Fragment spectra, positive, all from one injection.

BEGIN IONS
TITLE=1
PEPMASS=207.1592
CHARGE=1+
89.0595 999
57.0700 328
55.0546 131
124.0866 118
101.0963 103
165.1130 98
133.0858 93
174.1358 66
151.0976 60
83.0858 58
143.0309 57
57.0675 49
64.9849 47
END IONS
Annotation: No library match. No formula scored well. Small ions: 151.0976 C7H11N4+, 133.0858 C6H13O3+, 124.0866 C6H10N3+, 101.0963 C6H13O+, 89.0595 C4H9O2+, 57.0700 C4H9+. Commonly read as 89.0595 (polyethylene glycol unit), though other structures fit. Eluted at 867 s.

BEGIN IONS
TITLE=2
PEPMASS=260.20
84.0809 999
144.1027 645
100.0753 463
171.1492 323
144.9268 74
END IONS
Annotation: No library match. No formula scored well. Small ions: 84.0809 C5H10N+. Commonly read as 84.0809 (lysine or pipecolate immonium), though other structures fit. Eluted at 896 s.

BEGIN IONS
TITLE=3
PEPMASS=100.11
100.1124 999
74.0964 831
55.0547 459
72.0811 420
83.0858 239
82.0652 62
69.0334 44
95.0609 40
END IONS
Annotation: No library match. No formula scored well. Eluted at 881 s.

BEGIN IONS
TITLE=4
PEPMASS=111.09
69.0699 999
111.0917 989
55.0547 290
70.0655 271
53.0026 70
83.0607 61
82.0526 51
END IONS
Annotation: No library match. No formula scored well. Small ions: 83.0607 C4H7N2+, 69.0699 C5H9+. Eluted at 872 s.

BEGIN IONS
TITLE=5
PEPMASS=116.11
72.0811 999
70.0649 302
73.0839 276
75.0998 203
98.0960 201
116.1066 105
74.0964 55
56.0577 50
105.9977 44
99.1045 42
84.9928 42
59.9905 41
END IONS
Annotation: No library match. No formula scored well. Eluted at 863 s.

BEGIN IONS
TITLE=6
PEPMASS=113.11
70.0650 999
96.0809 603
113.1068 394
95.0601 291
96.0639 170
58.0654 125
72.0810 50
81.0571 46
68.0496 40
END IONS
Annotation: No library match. No formula scored well. Eluted at 905 s.

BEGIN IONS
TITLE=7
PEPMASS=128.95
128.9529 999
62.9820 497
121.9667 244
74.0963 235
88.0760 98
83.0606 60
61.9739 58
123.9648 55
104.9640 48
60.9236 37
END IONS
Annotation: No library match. No formula scored well. Eluted at 826 s.

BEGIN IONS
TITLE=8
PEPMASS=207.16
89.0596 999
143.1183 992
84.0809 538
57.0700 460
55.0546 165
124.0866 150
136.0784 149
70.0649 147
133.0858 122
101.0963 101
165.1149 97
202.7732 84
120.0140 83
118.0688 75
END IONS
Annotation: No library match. No formula scored well. Small ions: 133.0858 C6H13O3+, 124.0866 C6H10N3+, 101.0963 C6H13O+, 89.0596 C4H9O2+, 84.0809 C5H10N+, 70.0649 C4H8N+, 57.0700 C4H9+. Commonly read as 89.0596 (polyethylene glycol unit), 84.0809 (lysine or pipecolate immonium), though other structures fit. Eluted at 908 s.

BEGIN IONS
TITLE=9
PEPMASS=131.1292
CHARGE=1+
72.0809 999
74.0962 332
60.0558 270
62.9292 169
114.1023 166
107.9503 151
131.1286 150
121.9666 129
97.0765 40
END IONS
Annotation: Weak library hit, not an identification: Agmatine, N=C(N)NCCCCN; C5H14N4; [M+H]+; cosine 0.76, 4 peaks. No formula scored well. Small ions: 114.1023 C5H12N3+, 74.0962 C4H12N+, 72.0809 C4H10N+. Eluted at 906 s.

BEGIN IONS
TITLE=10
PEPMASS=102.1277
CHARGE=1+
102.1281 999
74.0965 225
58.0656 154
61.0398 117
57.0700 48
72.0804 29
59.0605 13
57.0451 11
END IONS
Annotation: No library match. No formula scored well. Small ions: 74.0965 C4H12N+, 72.0804 C4H10N+, 58.0656 C3H8N+, 57.0700 C4H9+. Eluted at 838 s.

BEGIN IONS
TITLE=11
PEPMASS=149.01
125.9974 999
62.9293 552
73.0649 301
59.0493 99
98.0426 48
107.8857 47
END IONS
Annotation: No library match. No formula scored well. Eluted at 881 s.

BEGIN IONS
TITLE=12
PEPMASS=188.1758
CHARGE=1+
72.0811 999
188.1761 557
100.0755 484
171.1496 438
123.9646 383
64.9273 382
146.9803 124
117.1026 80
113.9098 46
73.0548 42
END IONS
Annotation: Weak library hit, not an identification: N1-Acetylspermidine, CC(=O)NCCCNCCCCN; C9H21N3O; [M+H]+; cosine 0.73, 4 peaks. No formula scored well. Small ions: 171.1496 C9H19N2O+, 117.1026 C5H13N2O+, 100.0755 C5H10NO+, 72.0811 C4H10N+. Eluted at 886 s.

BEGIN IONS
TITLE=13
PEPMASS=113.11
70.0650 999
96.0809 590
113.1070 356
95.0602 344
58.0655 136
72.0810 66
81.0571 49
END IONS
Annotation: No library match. No formula scored well. Eluted at 858 s.

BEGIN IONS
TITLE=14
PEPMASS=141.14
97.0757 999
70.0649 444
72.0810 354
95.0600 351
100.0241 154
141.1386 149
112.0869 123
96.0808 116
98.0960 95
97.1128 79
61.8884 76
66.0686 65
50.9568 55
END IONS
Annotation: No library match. No formula scored well. Small ions: 98.0960 C6H12N+, 97.0757 C5H9N2+, 96.0808 C6H10N+, 72.0810 C4H10N+, 70.0649 C4H8N+. Commonly read as 70.0649 (proline immonium), though other structures fit. Eluted at 828 s.

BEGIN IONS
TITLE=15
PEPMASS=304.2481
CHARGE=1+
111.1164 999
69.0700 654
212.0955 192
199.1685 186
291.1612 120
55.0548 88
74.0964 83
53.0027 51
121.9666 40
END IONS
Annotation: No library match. No formula scored well. Small ions: 111.1164 C8H15+, 74.0964 C4H12N+, 69.0700 C5H9+, 55.0548 C4H7+. Eluted at 846 s.

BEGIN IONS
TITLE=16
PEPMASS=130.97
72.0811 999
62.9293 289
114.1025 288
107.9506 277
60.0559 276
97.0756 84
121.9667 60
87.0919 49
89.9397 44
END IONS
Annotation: Reads as inorganic or metal-containing ion. This scan alone may not settle the call. Eluted at 871 s.

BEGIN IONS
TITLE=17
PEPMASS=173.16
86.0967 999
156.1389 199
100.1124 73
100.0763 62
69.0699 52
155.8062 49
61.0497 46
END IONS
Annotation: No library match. No formula scored well. Eluted at 903 s.

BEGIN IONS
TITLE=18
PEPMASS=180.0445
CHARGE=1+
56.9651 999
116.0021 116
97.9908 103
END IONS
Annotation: Probably not a sample metabolite as such: calcium adduct ion, CaC6H10N3O+. Eluted at 885 s.

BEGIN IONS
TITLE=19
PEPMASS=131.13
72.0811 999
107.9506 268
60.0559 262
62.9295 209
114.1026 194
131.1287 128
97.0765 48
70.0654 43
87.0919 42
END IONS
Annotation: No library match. No formula scored well. Small ions: 114.1026 C5H12N3+, 72.0811 C4H10N+. Eluted at 842 s.

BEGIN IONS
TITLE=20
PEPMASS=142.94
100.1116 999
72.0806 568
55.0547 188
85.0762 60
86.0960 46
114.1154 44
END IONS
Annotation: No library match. No formula scored well. Eluted at 872 s.

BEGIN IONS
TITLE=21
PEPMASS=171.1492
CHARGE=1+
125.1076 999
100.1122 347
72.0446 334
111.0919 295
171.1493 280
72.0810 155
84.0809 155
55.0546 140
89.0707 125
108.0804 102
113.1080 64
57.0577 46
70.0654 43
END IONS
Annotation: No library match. No formula scored well. Small ions: 125.1076 C7H13N2+, 113.1080 C6H13N2+, 111.0919 C6H11N2+, 100.1122 C6H14N+, 89.0707 C3H9N2O+, 84.0809 C5H10N+, 72.0810 C4H10N+, 72.0446 C3H6NO+, 55.0546 C4H7+. Commonly read as 84.0809 (lysine or pipecolate immonium), though other structures fit. Eluted at 887 s.

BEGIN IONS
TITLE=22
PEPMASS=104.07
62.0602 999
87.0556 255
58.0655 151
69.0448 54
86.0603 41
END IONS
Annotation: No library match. No formula scored well. Small ions: 62.0602 C2H8NO+, 58.0655 C3H8N+. Eluted at 902 s.

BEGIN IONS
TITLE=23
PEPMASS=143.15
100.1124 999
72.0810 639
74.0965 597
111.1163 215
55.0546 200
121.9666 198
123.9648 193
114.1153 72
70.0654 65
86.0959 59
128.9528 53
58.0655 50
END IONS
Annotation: The ion at 72.0810 would be the monomer if this is a proton-bound dimer. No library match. No formula scored well. Eluted at 876 s.

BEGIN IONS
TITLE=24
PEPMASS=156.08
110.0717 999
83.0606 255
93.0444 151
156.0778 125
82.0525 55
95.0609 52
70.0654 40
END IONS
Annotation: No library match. No formula scored well. Eluted at 825 s.

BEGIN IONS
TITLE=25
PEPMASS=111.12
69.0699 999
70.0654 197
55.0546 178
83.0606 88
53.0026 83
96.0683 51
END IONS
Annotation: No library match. No formula scored well. Eluted at 859 s.

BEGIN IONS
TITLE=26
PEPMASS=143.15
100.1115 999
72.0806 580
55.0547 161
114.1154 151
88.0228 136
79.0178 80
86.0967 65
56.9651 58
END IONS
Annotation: The ion at 72.0806 would be the monomer if this is a proton-bound dimer. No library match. No formula scored well. Eluted at 845 s.

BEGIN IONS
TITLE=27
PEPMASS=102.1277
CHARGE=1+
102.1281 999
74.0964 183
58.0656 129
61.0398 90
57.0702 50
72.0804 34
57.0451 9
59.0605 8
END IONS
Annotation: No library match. No formula scored well. Small ions: 74.0964 C4H12N+, 72.0804 C4H10N+, 58.0656 C3H8N+, 57.0702 C4H9+. Eluted at 869 s.

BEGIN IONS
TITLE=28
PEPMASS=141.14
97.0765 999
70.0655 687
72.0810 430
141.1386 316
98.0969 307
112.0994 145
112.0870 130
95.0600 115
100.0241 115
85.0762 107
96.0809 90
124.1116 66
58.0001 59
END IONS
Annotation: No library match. No formula scored well. Small ions: 124.1116 C8H14N+, 98.0969 C6H12N+, 97.0765 C5H9N2+, 96.0809 C6H10N+, 85.0762 C4H9N2+, 72.0810 C4H10N+, 70.0655 C4H8N+. Commonly read as 70.0655 (proline immonium), though other structures fit. Eluted at 875 s.

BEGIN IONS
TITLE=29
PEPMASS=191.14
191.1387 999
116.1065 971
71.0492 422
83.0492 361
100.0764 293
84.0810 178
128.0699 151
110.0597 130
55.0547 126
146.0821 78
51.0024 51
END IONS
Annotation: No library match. No formula scored well. Small ions: 84.0810 C5H10N+, 83.0492 C5H7O+, 71.0492 C4H7O+, 55.0547 C4H7+. Commonly read as 84.0810 (lysine or pipecolate immonium), though other structures fit. Eluted at 872 s.

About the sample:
Sample origin: Homo sapiens
Mass spectrometer: Q Exactive
Smoking: NonSmoker
Clinical group: resistant hypertension patients
Material: urine
Extract: chloroform/methanol/water (1:3:1)
Method: pHILIC, Q Exactive, positive mode MS/MS
Study: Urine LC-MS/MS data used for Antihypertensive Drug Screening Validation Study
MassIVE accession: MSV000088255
